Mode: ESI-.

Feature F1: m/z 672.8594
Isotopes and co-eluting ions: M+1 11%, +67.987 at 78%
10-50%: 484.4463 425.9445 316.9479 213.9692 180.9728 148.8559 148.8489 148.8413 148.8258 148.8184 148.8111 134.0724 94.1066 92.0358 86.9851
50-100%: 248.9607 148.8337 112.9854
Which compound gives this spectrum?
Likely inorganic or metal-containing ion. Eluted at 6.4 min. Energy setting: 30.

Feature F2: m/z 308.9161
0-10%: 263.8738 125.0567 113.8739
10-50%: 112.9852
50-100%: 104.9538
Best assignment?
Likely inorganic or metal-containing ion. The spectrum may be mixed. Eluted at 6.4 min. Energy setting: 30.

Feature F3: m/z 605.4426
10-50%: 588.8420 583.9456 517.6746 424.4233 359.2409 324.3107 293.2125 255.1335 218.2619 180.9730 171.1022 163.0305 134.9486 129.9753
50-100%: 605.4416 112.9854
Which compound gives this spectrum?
Ion formula probably C36H61O7-. This scan alone may not settle the call. Some main peaks are unassigned, so the spectrum may be mixed. The spectrum may be mixed. Eluted at 6.4 min. Energy setting: 30.

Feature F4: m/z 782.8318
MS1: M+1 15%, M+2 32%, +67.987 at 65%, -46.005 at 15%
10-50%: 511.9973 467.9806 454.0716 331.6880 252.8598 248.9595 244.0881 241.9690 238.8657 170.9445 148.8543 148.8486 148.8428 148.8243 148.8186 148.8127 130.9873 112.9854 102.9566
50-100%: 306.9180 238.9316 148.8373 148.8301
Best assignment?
Likely salt cluster ion: C11H11O22ClNa11-. Eluted at 6.6 min. Energy setting: 30.

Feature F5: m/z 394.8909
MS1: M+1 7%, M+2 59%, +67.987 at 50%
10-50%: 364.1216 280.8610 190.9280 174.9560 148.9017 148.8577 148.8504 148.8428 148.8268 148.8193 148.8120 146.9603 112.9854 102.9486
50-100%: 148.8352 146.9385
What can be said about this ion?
Likely inorganic or metal-containing ion. Eluted at 6.7 min. Energy setting: 30.

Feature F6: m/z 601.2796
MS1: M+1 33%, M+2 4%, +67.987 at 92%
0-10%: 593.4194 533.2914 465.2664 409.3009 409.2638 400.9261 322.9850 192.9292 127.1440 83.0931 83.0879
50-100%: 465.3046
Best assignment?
Tentative formulas, best first: C28H45N2O10S- (score 0.15, explains 69%). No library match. Eluted at 6.8 min. Energy setting: 30.

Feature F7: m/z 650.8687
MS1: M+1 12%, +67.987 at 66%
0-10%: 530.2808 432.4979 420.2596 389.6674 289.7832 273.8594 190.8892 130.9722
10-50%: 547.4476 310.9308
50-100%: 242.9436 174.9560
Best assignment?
Likely inorganic or metal-containing ion. This scan alone may not settle the call. Eluted at 6.8 min. Energy setting: 30.

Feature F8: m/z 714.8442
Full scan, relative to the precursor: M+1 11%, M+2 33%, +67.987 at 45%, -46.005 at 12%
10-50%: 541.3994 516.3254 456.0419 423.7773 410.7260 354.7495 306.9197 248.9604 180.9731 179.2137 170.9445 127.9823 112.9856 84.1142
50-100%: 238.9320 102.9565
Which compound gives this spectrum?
Likely salt cluster ion: C10H10O20ClNa10-. Eluted at 7.1 min. Energy setting: 30.

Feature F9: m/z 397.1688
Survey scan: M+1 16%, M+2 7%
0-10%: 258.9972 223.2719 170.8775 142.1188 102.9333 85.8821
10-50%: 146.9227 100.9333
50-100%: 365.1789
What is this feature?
Tentative formulas, best first: C20H29O6S- (score 0.15, explains 29%). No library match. Eluted at 7.2 min. Energy setting: 30.

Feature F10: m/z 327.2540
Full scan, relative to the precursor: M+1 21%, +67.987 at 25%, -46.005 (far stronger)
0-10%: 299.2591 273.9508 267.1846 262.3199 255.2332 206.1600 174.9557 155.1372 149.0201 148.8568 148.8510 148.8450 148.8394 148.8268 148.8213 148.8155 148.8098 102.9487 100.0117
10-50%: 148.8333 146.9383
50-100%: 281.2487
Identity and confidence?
Ion formula probably C19H35O4-. Another ion of the same compound would help confirm this. Eluted at 7.3 min. Energy setting: 30.
Assigned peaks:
  299.2591 = C18H35O3- (loss of CO)
  281.2487 = C18H33O2- (loss of CH2O2)
  255.2332 = C16H31O2- (loss of C3H4O2)

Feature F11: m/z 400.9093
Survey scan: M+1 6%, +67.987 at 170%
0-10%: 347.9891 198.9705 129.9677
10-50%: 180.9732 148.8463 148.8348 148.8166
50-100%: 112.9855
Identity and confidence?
Likely inorganic or metal-containing ion. Eluted at 7.4 min. Energy setting: 30.

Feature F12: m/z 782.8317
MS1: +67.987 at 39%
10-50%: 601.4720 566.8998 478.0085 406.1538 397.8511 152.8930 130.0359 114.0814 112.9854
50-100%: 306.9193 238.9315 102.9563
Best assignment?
Likely salt cluster ion: C11H11O22ClNa11-. This scan alone may not settle the call. Eluted at 7.5 min. Energy setting: 30.

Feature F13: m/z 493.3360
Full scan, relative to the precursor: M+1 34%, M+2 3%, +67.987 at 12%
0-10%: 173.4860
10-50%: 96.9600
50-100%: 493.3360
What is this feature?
Tentatively beta-Sitosteryl sulfate, CCC(CCC(C)C1CCC2C3CC=C4CC(OS(=O)(=O)O)CCC4(C)C3CCC12C)C(C)C or a related isomer (C29H50O4S, [M-H]-). This scan alone may not settle the call. Eluted at 7.7 min. Energy setting: 30.
Structure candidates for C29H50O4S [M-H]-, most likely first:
  beta-Sitosteryl sulfate, CCC(CCC(C)C1CCC2C3CC=C4CC(OS(=O)(=O)O)CCC4(C)C3CCC12C)C(C)C, p=0.29
  CCC(CCC(C)C1CCC2C3=CCC4CC(OS(=O)(=O)O)CCC4(C)C3CCC21C)C(C)C, p=0.09
  CC(C)CCCC(C)C1CCC2(C)C3CC=C4CC(OS(=O)(=O)O)CCC4(C)C3(C)CCC12C, p=0.06
  CCC(CCC(C)C1CCC2C3C=CC4CC(OS(=O)(=O)O)CCC4(C)C3CCC12C)C(C)C, p=0.04
  none of these, p=0.52
Assigned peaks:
  493.3360 = C29H49O4S- (precursor)
  96.9600 = HO4S-

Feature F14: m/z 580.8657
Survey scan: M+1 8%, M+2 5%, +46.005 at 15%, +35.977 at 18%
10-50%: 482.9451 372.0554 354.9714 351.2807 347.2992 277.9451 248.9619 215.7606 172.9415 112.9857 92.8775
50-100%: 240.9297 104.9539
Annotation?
Likely inorganic or metal-containing ion. Eluted at 7.7 min. Energy setting: 30.

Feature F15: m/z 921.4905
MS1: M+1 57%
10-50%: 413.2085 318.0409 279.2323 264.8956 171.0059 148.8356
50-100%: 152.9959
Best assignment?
Ion formula probably C45H79O15P2-. Eluted at 8.3 min. Energy setting: 30.

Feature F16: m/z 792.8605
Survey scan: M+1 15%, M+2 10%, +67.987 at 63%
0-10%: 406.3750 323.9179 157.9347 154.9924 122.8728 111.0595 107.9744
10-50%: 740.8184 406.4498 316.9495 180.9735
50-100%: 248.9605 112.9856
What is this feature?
Likely salt cluster ion: C12H8O20F6Na9-. Eluted at 8.3 min. Energy setting: 30.

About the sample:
Organism: Helicoverpa armigera
Acquired on: Thermo Fusion Tribrid Orbitrap
Treatment: artificial diet (control)
Material: whole larvae
Medium: artificial diet
Method: negative mode
Time: mid response (12-24 h)
Run details: sample source: Mid
Data set: Metabolic and Lipidomic Trade-offs in Helicoverpa armigera: Dynamics Under Plant Protease Inhibitor-Induced Stress
